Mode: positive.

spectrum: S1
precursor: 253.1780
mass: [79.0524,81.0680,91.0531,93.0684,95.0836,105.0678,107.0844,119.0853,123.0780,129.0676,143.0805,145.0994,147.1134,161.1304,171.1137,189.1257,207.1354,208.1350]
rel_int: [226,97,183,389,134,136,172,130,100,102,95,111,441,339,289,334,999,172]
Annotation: Ion formula C15H25O3+; adduct and structure open. A better scan would help confirm this. RT 7.1 min.
Assigned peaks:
207.1354 = C13H19O2+ loss of C2H6O
189.1257 = C13H17O+ loss of C2H8O2
161.1304 = C12H17+ loss of C3H8O3
129.0676 = C10H9+
119.0853 = C9H11+
107.0844 = C8H11+
105.0678 = C8H9+
95.0836 = C7H11+
93.0684 = C7H9+
91.0531 = C7H7+
81.0680 = C6H9+
79.0524 = C6H7+

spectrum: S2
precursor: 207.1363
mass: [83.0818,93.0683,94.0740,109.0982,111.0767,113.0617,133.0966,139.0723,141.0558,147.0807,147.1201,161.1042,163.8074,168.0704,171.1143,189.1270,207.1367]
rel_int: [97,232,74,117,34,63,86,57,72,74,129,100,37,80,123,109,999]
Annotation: Ion formula C13H19O2+; adduct and structure open. A better scan would help confirm this. RT 7.1 min.

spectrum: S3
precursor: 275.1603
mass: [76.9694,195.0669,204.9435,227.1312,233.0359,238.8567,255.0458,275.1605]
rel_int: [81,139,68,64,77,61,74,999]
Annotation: Ion formula C15H24NaO3+; adduct and structure open. This ion alone may not settle the call. RT 7.2 min.

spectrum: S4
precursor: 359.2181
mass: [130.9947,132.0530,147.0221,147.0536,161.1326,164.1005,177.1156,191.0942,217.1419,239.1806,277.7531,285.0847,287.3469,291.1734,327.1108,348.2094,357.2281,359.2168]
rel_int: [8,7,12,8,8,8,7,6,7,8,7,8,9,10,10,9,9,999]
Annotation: Best ion formula, uncertain: C20H32NaO4+. A better scan would help confirm this. RT 7.2 min.

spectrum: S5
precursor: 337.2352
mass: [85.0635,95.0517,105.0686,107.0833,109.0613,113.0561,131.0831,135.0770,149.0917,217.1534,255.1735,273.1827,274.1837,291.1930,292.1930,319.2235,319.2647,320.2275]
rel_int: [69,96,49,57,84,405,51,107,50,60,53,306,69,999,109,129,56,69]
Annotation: C20H33O4+; most likely C20H32O4 as [M+H]+. No structure assigned. A better scan would help confirm this. RT 7.2 min.
Assigned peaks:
319.2235 = C20H31O3+ loss of H2O
291.1930 = C18H27O3+ loss of C2H6O
273.1827 = C18H25O2+ loss of C2H8O2
255.1735 = C18H23O+ loss of C2H10O3
131.0831 = C10H11+
107.0833 = C8H11+
105.0686 = C8H9+
85.0635 = C5H9O+

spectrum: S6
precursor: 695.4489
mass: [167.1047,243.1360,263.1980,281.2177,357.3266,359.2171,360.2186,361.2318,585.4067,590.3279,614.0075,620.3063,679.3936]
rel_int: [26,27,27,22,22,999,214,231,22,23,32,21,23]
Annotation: Best ion formula, uncertain: C40H64NaO8+. RT 7.2 min.

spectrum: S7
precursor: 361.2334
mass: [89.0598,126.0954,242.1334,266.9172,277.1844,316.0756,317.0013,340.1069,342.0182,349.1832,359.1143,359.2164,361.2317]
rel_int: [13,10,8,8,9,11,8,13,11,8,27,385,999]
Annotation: Best ion formula, uncertain: C20H34NaO4+. A better scan would help confirm this. RT 7.2 min.

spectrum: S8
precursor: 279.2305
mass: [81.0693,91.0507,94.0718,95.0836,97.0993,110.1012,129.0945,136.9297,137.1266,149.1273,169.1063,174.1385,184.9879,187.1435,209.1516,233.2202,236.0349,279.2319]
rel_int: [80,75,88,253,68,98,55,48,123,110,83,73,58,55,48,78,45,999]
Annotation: Ion formula C18H31O2+; adduct and structure open. A better scan would help confirm this. RT 7.3 min.

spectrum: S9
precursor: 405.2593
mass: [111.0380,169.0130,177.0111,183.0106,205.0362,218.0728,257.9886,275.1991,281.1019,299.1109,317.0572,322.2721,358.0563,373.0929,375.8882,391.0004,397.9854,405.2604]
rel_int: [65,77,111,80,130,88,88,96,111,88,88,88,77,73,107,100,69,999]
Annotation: Best ion formula, uncertain: C22H38NaO5+. This ion alone may not settle the call. RT 7.3 min.

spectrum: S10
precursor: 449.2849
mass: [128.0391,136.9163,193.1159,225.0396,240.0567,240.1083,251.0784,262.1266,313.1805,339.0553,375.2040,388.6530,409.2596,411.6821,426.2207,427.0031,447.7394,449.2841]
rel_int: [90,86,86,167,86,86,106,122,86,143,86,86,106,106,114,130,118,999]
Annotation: Ion formula C24H42NaO6+; adduct and structure open. This ion alone may not settle the call. RT 7.3 min.

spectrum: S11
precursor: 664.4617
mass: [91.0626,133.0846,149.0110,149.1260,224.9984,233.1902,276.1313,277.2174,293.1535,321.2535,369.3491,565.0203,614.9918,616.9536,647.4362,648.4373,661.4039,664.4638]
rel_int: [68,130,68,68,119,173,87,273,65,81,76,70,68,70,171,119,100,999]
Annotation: Best ion formula, uncertain: C34H66NO11+. A better scan would help confirm this. RT 7.3 min.

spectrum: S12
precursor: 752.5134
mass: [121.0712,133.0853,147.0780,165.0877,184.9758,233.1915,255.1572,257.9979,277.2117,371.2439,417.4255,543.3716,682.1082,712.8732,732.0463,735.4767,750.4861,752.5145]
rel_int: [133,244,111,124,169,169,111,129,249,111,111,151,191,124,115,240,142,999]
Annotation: Best ion formula, uncertain: C38H74NO13+. A better scan would help confirm this. RT 7.3 min.

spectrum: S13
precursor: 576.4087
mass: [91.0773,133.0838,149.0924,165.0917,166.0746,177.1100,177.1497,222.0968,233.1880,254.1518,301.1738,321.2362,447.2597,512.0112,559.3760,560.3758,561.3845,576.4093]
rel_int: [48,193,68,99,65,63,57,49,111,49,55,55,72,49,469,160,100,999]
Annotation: Ion formula C30H58NO9+; adduct and structure open. A better scan would help confirm this. RT 7.4 min.
Assigned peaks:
576.4093 = precursor
560.3758 = C29H54NO9+ loss of CH4
559.3760 = C30H55O9+ loss of NH3
447.2597 = C22H39O9+
254.1518 = C17H20NO+
233.1880 = C16H25O+
222.0968 = C8H16NO6+
177.1100 = C8H17O4+
133.0838 = C6H13O3+

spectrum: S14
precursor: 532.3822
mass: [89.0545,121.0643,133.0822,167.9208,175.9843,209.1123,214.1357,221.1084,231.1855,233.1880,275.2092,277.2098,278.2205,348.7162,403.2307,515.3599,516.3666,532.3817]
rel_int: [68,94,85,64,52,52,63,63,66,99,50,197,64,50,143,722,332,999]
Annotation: Ion formula C28H54NO8+; adduct and structure open. A better scan would help confirm this. RT 7.4 min.

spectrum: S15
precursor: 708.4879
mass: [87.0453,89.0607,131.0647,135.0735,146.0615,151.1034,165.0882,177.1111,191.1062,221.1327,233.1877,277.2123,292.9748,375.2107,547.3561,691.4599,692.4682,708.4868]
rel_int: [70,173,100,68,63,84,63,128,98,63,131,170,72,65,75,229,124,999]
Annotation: Ion formula C36H70NO12+; adduct and structure open. A better scan would help confirm this. RT 7.4 min.

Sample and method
Source: Citrus sinensis
Instrument: maXis 4G
Study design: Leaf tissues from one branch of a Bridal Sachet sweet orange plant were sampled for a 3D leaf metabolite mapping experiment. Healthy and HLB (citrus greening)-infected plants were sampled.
Material: leaf
Extract: ethanol (100%)
Study: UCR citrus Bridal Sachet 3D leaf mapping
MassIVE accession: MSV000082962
